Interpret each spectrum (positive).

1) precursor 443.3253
443.3238 100 precursor
326.2473 70 C22H32NO+
298.2508 23 C21H32N+
120.0798 18 C8H10N+
204.1760 18
327.2467 15
123.1149 12
325.2636 12 C22H33N2+
383.3013 10
162.1265 10 C11H16N+
Which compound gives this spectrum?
Tentative composition C27H43N2O3+. Confidence 0.55. Retention time: 3.6 min.

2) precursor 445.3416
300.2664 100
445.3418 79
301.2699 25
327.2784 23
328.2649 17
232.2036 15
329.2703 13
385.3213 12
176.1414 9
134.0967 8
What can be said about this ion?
Losses from the precursor: C2H4O2 to 385.3213. Small ions: 134.0967 C9H12N+. Ranked ion formulas (unconfirmed): C27H45N2O3+ (53% of fragment height). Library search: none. Retention time: 3.8 min.

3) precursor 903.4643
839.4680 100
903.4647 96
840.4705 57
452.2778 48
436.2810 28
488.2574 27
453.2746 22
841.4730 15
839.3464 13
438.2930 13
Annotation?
Tentative composition C46H68N6NaO9S+. A better scan would help confirm this. Retention time: 5.1 min.

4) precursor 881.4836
244.1340 100
881.4854 66 precursor
452.2800 50
245.1361 50
318.1636 14
134.0965 14 C9H12N+
468.2728 14
638.3543 14
199.1420 13
488.2577 13
Best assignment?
C46H69N6O9S+; most likely C46H68N6O9S as [M+H]+. No structure assigned. Confidence 0.75. Retention time: 5.1 min.
Ranked candidates for C46H68N6O9S [M+H]+: 38% Carriebowmide, CCCC1NC(=O)C(C)NC(=O)C(CC(C)C)N(C)C(=O)C(Cc2ccccc2)NC(=O)C(CC[S+](C)[O-])NC(=O)C(Cc2ccccc2)N(C)C(=O)C(C(C)C)OC(=O)C1C | 3% CCCC1NC(=O)C(C)NC(=O)C(CC(C)(C)O)N(C)C(=O)C(Cc2ccccc2)NC(=O)C(CCSC)NC(=O)C(Cc2ccccc2)N(C)C(=O)C(C(C)C)OC(=O)C1C (in silico) | 59% not listed

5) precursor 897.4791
244.1323 100 C15H18NO2+
897.4788 40 precursor
245.1369 12
134.0953 10 C9H12N+
128.1066 7 C7H14NO+
262.1471 7 C12H24NO3S+
275.1767 7
199.1452 6
425.1779 6
244.0951 5
Identity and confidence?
C46H69N6O10S+; most likely C46H68N6O10S as [M+H]+. No structure assigned. Likely class: Peptidomimetics. Confidence 0.74. Retention time: 5.7 min.
Ranked candidates for C46H68N6O10S [M+H]+: 21% carriebowmide sulfone, CCCC1NC(=O)C(C)NC(=O)C(CC(C)C)N(C)C(=O)C(Cc2ccccc2)NC(=O)C(CCS(C)(=O)=O)NC(=O)C(Cc2ccccc2)N(C)C(=O)C(C(C)C)OC(=O)C1C | 79% not listed

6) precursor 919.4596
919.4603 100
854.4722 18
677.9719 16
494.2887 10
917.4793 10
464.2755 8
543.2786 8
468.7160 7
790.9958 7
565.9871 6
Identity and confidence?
Tentative composition C46H68N6NaO10S+. Another ion of the same compound would help confirm this. Retention time: 5.7 min.

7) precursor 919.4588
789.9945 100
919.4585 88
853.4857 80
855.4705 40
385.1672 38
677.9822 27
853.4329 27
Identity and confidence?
Tentative composition C46H68N6NaO10S+. Another ion of the same compound would help confirm this. Retention time: 5.9 min.

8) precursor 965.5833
494.2869 100
495.2896 34
221.1004 13 C9H17O6+
510.2765 11
276.1190 10 C13H19NNaO4+
290.1327 8
478.2920 7
479.2950 5
496.2878 5
497.2997 4
Best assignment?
Tentative composition C56H82N2NaO10+. Confidence 0.51. Retention time: 6.3 min.

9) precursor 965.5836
494.2881 100
495.2895 26
221.1019 19 C9H17O6+
510.2829 10
496.2913 9
276.1212 5
478.2927 4
290.1339 4 C14H21NNaO4+
222.1066 3
236.0879 3
What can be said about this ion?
Tentative composition C56H82N2NaO10+. Confidence 0.51. Retention time: 6.3 min.

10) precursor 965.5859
494.2870 100
276.1203 79 C13H19NNaO4+
495.2904 29
277.1235 12
496.2929 7
476.2766 7
462.2610 3
250.1038 3
216.0990 2
221.0997 2
Best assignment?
Tentative composition C56H82N2NaO10+. Confidence 0.51. Retention time: 6.4 min.

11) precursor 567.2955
567.2964 100 precursor
479.2457 18 C32H33NO3+•
421.2355 15
494.2621 12
495.2727 7 C31H35N4O2+ (C3H4O2 lost)
422.2430 6 C25H32N3O3+
420.2223 6
435.2621 6 C27H35N2O3+
249.9208 5
252.1199 5 C11H16N4O3+•
Best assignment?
C34H39N4O4+; most likely C34H38N4O4 as [M+H]+. No structure assigned. Likely class: Tetrapyrroles and derivatives. A better scan would help confirm this. Confidence 0.81. Retention time: 6.5 min.

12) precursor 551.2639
551.2614 100 precursor
533.2538 27 C33H33N4O3+ (H2O lost)
534.2601 17 C33H34N4O3+•
463.2086 14
461.2363 13
464.2122 11
460.2351 8 C31H30N3O+ (C2H5NO3 lost)
523.2675 8 C32H35N4O3+ (CO lost)
495.2770 7
435.2158 7 C28H27N4O+
Identity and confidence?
Tentative composition C33H35N4O4+. Likely class: Tetrapyrroles and derivatives. Confidence 0.55. Retention time: 7.3 min.

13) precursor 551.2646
551.2639 100 precursor
533.2543 21 C33H33N4O3+ (H2O lost)
523.2687 12 C32H35N4O3+ (CO lost)
463.2119 10 C29H27N4O2+ (C4H8O2 lost)
534.2573 8
461.2296 7
435.2152 7 C28H27N4O+
460.2213 7 C27H30N3O4+ (C6H5N lost)
524.2714 6
449.2335 5
What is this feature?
Tentative composition C33H35N4O4+. Confidence 0.63. Retention time: 7.3 min.

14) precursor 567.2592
567.2597 100 precursor
523.2669 26 C32H35N4O3+ (CO2 lost)
476.2186 20
539.2628 20 C32H35N4O4+ (CO lost)
549.2484 16 C33H33N4O4+ (H2O lost)
565.2615 14
466.2330 13
435.2282 13
493.2610 13
495.2738 12 C31H35N4O2+ (C2O3 lost)
Which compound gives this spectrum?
Tentative composition C33H35N4O5+. Confidence 0.57. Retention time: 7.5 min.
Ranked candidates for C33H34N4O5 [M+H]+: 15% C=Cc1c2[nH]c(c1C)C=C1NC(=C3c4[nH]c(c(C)c4C(=O)C3C(=O)O)C=c3cc(C)c([nH]3)=C2)C(CCC(=O)OC)C1C | 7% C=Cc1c2[nH]c(c1C)C=C1NC(=C3c4[nH]c(c(C)c4C(=O)C3C(=O)O)C=c3[nH]c(c(C)c3C)=C2)C(CCC(=O)O)C1C | 4% C=Cc1c(C)c2[nH]c1=Cc1[nH]c(c(CC)c1C)CC1=C(C)c3c(O)oc(=O)c(c3=N1)=C1N=C(C=2)C(C)C1CCC(=O)O | 74% not listed

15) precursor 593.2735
593.2734 100 precursor
533.2556 29 C33H33N4O3+ (C2H4O2 lost)
473.2316 11
505.2239 11 C31H29N4O3+ (C4H8O2 lost)
534.2573 11
461.2334 10 C30H29N4O+
460.2209 9 C27H30N3O4+
449.2292 8
561.2458 6 C34H33N4O4+ (CH4O lost)
535.2751 6
Which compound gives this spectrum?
Tentative composition C35H37N4O5+. Confidence 0.53. Retention time: 8.1 min.

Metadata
Sample origin: Alcyonacea (coral)
MS platform: maXis 4G
Preparation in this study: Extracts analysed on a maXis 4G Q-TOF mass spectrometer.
Sample metadata: method: maXis 4G, LC-MS/MS; material: coral extract
Title: SIO coral
Accession: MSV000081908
